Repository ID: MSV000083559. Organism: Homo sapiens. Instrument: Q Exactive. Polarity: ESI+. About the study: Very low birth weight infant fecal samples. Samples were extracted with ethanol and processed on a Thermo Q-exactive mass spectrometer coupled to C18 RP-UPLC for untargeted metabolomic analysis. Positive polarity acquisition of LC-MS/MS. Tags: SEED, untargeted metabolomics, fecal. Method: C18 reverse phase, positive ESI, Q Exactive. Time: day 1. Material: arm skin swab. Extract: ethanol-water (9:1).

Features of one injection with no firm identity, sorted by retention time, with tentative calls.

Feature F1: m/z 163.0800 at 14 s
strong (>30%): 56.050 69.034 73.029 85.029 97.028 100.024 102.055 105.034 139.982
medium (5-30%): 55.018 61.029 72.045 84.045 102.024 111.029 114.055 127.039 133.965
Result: Fragments with one fitting formula: 73.029 C3H5O2+, 61.029 C2H5O2+.

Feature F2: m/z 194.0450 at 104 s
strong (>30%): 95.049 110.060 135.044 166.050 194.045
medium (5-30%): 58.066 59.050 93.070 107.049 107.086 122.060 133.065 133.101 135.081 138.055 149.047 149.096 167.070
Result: Ion formula probably C9H8NO4+. Estimated probability 0.86.
Chance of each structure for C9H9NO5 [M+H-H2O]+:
DIMBOA, COc1ccc2c(c1)OC(O)C(=O)N2O (25%)
none of these (75%)
Peaks:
95.049: C6H7O+ (loss of C3HNO3)
107.049: C7H7O+ (loss of C2HNO3)
110.060: C6H8NO+ (loss of C3O3)
122.060: C7H8NO+ (loss of C2O3)
135.044: C8H7O2+ (loss of CHNO2)
138.055: C7H8NO2+ (loss of C2O2)
149.047: C8H7NO2+•
166.050: C8H8NO3+ (loss of CO)
194.045: precursor

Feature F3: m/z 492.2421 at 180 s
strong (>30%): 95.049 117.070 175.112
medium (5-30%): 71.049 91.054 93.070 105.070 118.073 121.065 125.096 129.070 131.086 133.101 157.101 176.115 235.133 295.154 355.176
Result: Likely formula C22H34O11 ([M+NH4]+, ion C22H38NO11+). Estimated probability 0.88.
Peaks:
71.049: C4H7O+
91.054: C7H7+
93.070: C7H9+
95.049: C6H7O+
105.070: C8H9+
117.070: C9H9+
121.065: C8H9O+
129.070: C10H9+
131.086: C10H11+
133.101: C10H13+
157.101: C12H13+
175.112: C12H15O+
235.133: C14H19O3+
295.154: C16H23O5+
355.176: C18H27O7+
